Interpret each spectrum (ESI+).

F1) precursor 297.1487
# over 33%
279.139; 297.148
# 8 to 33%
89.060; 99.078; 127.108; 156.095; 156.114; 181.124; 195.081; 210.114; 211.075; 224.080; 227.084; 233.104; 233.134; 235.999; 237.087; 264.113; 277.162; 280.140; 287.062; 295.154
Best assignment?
Ion C19H21O3+, likely [M+H]+ of C19H20O3; structure open. Retention time: 3.8 min.

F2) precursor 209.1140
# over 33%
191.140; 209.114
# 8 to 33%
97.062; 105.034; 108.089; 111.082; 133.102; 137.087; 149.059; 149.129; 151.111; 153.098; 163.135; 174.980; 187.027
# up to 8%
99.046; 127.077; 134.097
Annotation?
Ion formula probably C10H18NaO3+. This scan alone may not settle the call. Retention time: 3.6 min.

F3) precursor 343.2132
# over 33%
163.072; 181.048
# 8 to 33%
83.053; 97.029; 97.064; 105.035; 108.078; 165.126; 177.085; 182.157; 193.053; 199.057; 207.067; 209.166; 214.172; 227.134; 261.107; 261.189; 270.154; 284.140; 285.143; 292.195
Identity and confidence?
Precursor loses C3H9N to 284.140, C5H7NO3 to 214.172. No formula scored well. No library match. Retention time: 3.6 min.

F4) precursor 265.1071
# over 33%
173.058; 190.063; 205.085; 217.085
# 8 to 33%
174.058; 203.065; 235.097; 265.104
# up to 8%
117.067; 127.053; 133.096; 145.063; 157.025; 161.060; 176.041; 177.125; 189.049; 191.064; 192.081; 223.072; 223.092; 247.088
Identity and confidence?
Ion formula C14H17O5+; adduct and structure open. This scan alone may not settle the call. Retention time: 3.6 min.
Peak assignments: 265.104 C14H17O5+ (precursor); 235.097 C13H15O4+ loss of CH2O; 217.085 C13H13O3+ loss of CH4O2; 205.085 C12H13O3+ loss of C2H4O2; 173.058 C11H9O2+ loss of C3H8O3; 161.060 C10H9O2+ loss of C4H8O3

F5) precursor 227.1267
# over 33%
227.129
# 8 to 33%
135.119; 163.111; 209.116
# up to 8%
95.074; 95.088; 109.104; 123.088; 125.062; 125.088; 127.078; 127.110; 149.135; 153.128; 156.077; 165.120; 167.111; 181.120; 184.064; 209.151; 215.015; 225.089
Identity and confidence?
Ion formula C12H19O4+; adduct and structure open. Retention time: 3.7 min.

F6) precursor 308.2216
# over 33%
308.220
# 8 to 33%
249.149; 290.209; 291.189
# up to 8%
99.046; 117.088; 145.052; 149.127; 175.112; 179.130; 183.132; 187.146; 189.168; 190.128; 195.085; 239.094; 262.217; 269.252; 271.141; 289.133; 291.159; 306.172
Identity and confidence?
Ion C18H30NO3+, likely [M+H]+ of C18H29NO3; structure open. Retention time: 3.8 min.

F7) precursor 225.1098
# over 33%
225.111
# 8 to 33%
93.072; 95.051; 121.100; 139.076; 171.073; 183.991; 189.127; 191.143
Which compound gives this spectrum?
Ion formula probably C10H18NaO4+. This scan alone may not settle the call. Retention time: 3.5 min.

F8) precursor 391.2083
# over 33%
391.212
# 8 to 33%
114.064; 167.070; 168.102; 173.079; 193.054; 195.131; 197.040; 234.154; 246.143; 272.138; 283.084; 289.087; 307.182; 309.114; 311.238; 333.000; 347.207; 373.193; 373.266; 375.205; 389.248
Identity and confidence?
Ion formula probably C20H32NaO6+. This scan alone may not settle the call. Retention time: 3.7 min.

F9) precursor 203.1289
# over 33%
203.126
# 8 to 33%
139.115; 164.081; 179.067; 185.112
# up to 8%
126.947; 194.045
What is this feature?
Ion formula C10H19O4+; adduct and structure open. This scan alone may not settle the call. Retention time: 3.5 min.

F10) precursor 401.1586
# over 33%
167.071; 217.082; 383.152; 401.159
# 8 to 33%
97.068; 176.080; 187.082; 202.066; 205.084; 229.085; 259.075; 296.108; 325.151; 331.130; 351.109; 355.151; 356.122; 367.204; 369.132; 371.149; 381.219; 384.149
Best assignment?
Ion formula C22H25O7+; adduct and structure open. This scan alone may not settle the call. Some main peaks are unassigned, so the spectrum may be mixed. Retention time: 3.6 min.

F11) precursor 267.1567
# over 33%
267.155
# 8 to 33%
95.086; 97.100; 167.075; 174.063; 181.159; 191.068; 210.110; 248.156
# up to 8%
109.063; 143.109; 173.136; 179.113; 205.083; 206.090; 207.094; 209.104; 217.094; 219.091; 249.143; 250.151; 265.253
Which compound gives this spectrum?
Low-mass fragments fit 97.100 C7H13+, 95.086 C7H11+. No formula scored well. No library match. Retention time: 3.6 min.

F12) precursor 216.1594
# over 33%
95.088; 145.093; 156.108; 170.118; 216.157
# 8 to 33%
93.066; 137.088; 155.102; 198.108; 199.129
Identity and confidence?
Ion C11H22NO3+, likely [M+H]+ of C11H21NO3; structure open. Some main peaks are unassigned, so the spectrum may be mixed. Retention time: 3.7 min.

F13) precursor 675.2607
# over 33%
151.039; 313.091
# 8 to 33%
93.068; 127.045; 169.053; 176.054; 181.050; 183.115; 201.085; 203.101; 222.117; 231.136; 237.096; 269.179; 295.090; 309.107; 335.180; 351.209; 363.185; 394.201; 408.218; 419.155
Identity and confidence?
Ion formula probably C34H43O14+. This scan alone may not settle the call. Retention time: 3.5 min.
Peak assignments: 419.155 C18H27O11+; 351.209 C27H27+; 335.180 C26H23+; 313.091 C14H17O8+; 237.096 C9H17O7+; 231.136 C15H19O2+; 181.050 C9H9O4+; 151.039 C8H7O3+; 93.068 C7H9+
Chance of each structure for C34H42O14 [M+H]+: COc1cc(CC(CO)C(CO)Cc2ccc(OC3OC(COC(=O)c4ccc(O)c(OC)c4)C(O)C(O)C3O)c(OC)c2)ccc1O: 16%; not listed: 84%

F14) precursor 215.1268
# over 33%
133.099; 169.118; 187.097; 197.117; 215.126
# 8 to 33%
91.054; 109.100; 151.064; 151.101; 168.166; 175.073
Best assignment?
Ion formula probably C11H19O4+. Retention time: 3.8 min.

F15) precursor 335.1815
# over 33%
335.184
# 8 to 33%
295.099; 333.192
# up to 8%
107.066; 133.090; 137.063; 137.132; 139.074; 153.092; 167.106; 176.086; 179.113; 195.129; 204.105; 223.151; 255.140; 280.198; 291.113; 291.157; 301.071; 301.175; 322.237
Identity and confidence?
Ion formula probably C19H27O5+. This scan alone may not settle the call. Retention time: 3.6 min.

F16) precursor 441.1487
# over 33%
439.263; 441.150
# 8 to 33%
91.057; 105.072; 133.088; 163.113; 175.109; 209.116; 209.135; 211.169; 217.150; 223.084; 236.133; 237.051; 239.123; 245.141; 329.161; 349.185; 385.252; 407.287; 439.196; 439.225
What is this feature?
Ion formula probably C22H26NaO8+. This scan alone may not settle the call. Some main peaks are unassigned, so the spectrum may be mixed. Retention time: 3.6 min.

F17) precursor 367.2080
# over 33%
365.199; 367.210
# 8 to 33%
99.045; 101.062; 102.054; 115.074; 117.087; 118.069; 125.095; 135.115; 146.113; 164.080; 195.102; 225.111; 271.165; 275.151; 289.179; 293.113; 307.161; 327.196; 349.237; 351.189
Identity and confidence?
Ion formula probably C18H32NaO6+. This scan alone may not settle the call. Retention time: 3.8 min.

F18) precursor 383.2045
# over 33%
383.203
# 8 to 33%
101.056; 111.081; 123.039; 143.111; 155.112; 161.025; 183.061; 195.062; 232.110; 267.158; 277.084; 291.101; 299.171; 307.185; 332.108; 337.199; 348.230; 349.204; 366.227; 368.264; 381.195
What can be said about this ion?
Precursor loses CH2O2 to 337.199. Low-mass fragments fit 111.081 C7H11O+. No formula scored well. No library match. Retention time: 3.6 min.

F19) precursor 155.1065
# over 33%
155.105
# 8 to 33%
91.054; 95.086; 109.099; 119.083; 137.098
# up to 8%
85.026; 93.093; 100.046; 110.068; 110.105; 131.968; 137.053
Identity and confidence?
Ion formula C9H15O2+; adduct and structure open. This scan alone may not settle the call. Retention time: 3.5 min.

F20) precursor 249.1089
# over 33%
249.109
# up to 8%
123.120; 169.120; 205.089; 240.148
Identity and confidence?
Ion formula probably C12H18NaO4+. Retention time: 3.7 min.

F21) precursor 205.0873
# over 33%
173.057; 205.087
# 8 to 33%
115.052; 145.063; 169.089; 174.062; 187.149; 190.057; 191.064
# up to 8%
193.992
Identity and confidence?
Ion formula probably C12H13O3+. This scan alone may not settle the call. Some main peaks are unassigned, so the spectrum may be mixed. Retention time: 3.6 min.

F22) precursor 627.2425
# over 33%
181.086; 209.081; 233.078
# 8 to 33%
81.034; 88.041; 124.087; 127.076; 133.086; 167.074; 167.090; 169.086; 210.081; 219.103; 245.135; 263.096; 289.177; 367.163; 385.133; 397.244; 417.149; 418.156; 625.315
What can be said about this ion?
Ion formula probably C31H40NaO12+. This scan alone may not settle the call. Retention time: 3.8 min.
Peak assignments: 417.149 C20H26NaO8+; 245.135 C10H22NaO5+; 233.078 C11H14NaO4+; 219.103 C13H15O3+; 209.081 C11H13O4+; 181.086 C10H13O3+; 169.086 C9H13O3+; 133.086 C6H13O3+; 127.076 C7H11O2+; 81.034 C5H5O+

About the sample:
Source: Homo sapiens
Instrument: maXis
Preparation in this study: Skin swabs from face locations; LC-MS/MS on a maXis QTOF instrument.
Material: facial skin swab
Time: day 1, 24 hours after first use
Treatment: Colgate facial cleanser
Project: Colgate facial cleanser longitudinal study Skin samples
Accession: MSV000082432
